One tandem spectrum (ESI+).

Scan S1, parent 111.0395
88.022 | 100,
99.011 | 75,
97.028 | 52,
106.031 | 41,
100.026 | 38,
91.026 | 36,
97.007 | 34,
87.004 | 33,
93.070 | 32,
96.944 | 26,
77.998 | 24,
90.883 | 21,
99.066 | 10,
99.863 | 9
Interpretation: No confident match or formula. Retention time: 0.8 min.

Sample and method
Source: Homo sapiens
Instrument: maXis
Preparation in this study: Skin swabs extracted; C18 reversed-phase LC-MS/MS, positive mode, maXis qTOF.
Run details: method: C18 reversed-phase, positive mode, maXis; material: skin swab
Title: Skin of the Hadza - C18-LC-MS/MS Positive Polarity
